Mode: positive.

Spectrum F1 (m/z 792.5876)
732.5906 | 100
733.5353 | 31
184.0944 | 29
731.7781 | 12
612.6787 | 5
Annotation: Best ion formula, uncertain: C46H83NO7P+. Observed at 19.9 min.

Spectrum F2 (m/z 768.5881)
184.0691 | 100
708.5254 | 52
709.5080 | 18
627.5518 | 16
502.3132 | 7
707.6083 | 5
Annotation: Best ion formula, uncertain: C44H83NO7P+. Observed at 20.1 min.

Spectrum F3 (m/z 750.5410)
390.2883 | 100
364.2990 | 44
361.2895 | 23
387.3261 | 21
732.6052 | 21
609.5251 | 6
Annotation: Likely the lipid PE O-38:6 (C43H76NO7P, [M+H]+). This scan alone may not settle the call. Estimated probability 0.86. Observed at 20.2 min.
Annotated peaks: m/z 361.2895 C27H37+; m/z 387.3261 C26H43O2+; m/z 609.5251 C41H69O3+

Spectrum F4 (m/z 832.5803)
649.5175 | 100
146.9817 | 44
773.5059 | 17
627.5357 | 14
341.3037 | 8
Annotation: Tentatively the lipid PC 38:4 (C46H84NO8P, [M+Na]+). Estimated probability 0.50. Observed at 20.6 min.
Annotated peaks: m/z 146.9817 C2H5NaO4P+; m/z 341.3037 C21H41O3+; m/z 627.5357 C41H71O4+; m/z 773.5059 C43H75NaO8P+ (loss of C3H9N)

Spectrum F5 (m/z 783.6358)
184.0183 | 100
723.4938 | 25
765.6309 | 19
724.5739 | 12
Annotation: Likely the lipid SM 40:3;O2 (C45H87N2O6P, [M+H]+). This scan alone may not settle the call. Estimated probability 0.75. Observed at 20.6 min.
Annotated peaks: m/z 724.5739 C43H81O6P+•

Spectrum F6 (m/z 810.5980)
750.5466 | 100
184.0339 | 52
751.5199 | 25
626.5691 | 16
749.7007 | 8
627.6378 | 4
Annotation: Best ion formula, uncertain: C46H85NO8P+. This scan alone may not settle the call. Observed at 20.8 min.

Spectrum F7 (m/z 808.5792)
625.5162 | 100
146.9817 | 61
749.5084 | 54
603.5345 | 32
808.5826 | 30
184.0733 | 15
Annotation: Best ion formula, uncertain: C44H84NNaO8P+. Likely class: Glycerophospholipids. Estimated probability 0.64. Observed at 20.9 min.
Annotated peaks: m/z 146.9817 C2H5NaO4P+; m/z 749.5084 C41H75NaO8P+ (loss of C3H9N); m/z 808.5826 precursor

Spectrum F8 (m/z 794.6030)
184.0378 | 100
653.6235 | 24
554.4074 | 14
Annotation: Best ion formula, uncertain: C44H86NNaO7P+. This ion alone may not settle the call. Estimated probability 0.57. Observed at 20.9 min.

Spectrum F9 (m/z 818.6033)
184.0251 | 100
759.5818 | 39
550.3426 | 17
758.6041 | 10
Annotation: Best ion formula, uncertain: C48H85NO7P+. This scan alone may not settle the call. Observed at 21.0 min.

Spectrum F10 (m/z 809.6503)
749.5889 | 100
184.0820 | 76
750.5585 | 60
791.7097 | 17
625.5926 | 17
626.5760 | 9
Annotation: Best ion formula, uncertain: C47H90N2O6P+. This scan alone may not settle the call. Observed at 21.1 min.

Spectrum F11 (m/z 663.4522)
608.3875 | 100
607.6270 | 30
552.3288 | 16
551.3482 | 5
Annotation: The ion is C42H64O4P+. This scan alone may not settle the call. Some main peaks are unassigned, so the spectrum may be mixed. Observed at 21.1 min.

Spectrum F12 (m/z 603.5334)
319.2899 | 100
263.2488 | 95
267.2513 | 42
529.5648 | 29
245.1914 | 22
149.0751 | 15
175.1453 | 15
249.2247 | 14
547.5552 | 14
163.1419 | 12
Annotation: Best ion formula, uncertain: C39H71O4+. This scan alone may not settle the call. Some main peaks are unassigned, so the spectrum may be mixed. Observed at 21.1 min.

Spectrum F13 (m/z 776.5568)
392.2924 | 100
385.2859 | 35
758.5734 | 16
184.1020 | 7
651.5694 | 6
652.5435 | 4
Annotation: Best ion formula, uncertain: C45H79NO7P+. Estimated probability 0.82. Observed at 21.4 min.
Annotated peaks: m/z 385.2859 C22H42O3P+; m/z 392.2924 C20H43NO4P+; m/z 651.5694 C44H75O3+; m/z 652.5435 C39H75NO4P+

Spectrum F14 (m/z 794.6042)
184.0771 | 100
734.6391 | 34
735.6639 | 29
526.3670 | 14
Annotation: Best ion formula, uncertain: C46H85NO7P+. Observed at 21.5 min.

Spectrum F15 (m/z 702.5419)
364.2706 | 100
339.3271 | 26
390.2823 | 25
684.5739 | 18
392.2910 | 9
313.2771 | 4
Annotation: Best ion formula, uncertain: C39H77NO7P+. This scan alone may not settle the call. Observed at 21.7 min.

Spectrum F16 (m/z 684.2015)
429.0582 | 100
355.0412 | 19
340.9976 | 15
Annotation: Reads as siloxane background ion. This scan alone may not settle the call. Estimated probability 0.93. Observed at 21.7 min.

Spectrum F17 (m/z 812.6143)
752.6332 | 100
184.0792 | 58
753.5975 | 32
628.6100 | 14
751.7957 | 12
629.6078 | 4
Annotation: Likely the lipid PC 38:3 (C46H86NO8P, [M+H]+). Observed at 21.8 min.

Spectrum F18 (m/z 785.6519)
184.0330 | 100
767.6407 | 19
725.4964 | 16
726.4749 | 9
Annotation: Best ion formula, uncertain: C45H90N2O6P+. This scan alone may not settle the call. Some main peaks are unassigned, so the spectrum may be mixed. Observed at 21.9 min.

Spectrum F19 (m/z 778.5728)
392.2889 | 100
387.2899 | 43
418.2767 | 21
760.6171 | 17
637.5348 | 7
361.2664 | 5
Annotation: Best ion formula, uncertain: C45H81NO7P+. This scan alone may not settle the call. Observed at 21.9 min.

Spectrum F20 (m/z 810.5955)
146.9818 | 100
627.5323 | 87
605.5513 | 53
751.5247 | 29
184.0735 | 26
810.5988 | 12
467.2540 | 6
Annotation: The ion is C44H86NNaO8P+. This scan alone may not settle the call. Estimated probability 0.91. Observed at 21.9 min.
Annotated peaks: m/z 146.9818 C2H5NaO4P+; m/z 467.2540 C23H41NaO6P+; m/z 605.5513 C39H73O4+; m/z 751.5247 C41H77NaO8P+ (loss of C3H9N); m/z 810.5988 precursor

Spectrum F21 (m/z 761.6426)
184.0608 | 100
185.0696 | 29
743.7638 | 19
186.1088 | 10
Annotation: Best ion formula, uncertain: C43H88N2O6P+. What was isolated is the M+2 isotope of that ion. Observed at 22.0 min.

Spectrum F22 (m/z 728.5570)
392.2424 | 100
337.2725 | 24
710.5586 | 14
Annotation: The ion is C41H79NO7P+. This scan alone may not settle the call. Observed at 22.0 min.

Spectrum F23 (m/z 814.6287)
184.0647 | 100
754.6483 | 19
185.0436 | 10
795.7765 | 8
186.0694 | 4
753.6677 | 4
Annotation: Likely the lipid PC 38:2 (C46H88NO8P, [M+H]+). This scan alone may not settle the call. Estimated probability 0.71. Observed at 22.0 min.
Annotated peaks: m/z 185.0436 C8H9O5+

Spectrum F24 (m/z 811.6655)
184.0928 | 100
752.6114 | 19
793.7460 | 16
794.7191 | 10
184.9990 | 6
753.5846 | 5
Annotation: Best ion formula, uncertain: C47H92N2O6P+. This scan alone may not settle the call. Observed at 22.0 min.

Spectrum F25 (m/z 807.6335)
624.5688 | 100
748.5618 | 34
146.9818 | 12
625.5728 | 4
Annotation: Tentatively the lipid SM 40:2;O2 (C45H89N2O6P, [M+Na]+). Estimated probability 0.51. Observed at 22.2 min.
Annotated peaks: m/z 146.9818 C2H5NaO4P+; m/z 748.5618 C42H80NNaO6P+ (loss of C3H9N)

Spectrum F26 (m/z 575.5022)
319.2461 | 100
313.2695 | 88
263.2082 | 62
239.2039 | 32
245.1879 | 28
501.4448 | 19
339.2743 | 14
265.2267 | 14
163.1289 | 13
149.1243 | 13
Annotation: The ion is C37H67O4+. This scan alone may not settle the call. Some main peaks are unassigned, so the spectrum may be mixed. Observed at 22.3 min.

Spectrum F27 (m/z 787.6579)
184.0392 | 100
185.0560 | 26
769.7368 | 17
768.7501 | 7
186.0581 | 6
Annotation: Tentatively the lipid SM 40:2;O2 (C45H89N2O6P, [M+H]+). What was isolated is the M+2 isotope of that ion. Estimated probability 0.57. Observed at 22.3 min.

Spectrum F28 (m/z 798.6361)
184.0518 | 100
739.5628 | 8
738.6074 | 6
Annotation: Likely the lipid PC O-38:3 (C46H88NO7P, [M+H]+). This scan alone may not settle the call. Estimated probability 0.75. Observed at 22.3 min.
Annotated peaks: m/z 739.5628 C43H80O7P+ (loss of C3H9N)

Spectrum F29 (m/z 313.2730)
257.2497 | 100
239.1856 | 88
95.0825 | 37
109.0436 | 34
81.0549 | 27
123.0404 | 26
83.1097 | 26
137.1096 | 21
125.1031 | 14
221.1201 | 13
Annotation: The ion is C19H37O3+. This scan alone may not settle the call. Some main peaks are unassigned, so the spectrum may be mixed. Observed at 22.3 min.

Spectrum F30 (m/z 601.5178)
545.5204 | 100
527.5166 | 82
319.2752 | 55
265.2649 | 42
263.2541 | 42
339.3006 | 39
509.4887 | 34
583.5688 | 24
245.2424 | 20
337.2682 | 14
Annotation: Best ion formula, uncertain: C39H69O4+. Some main peaks are unassigned, so the spectrum may be mixed. Observed at 22.4 min.

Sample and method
Mass spectrometer: LTQ Velos ETD
Sample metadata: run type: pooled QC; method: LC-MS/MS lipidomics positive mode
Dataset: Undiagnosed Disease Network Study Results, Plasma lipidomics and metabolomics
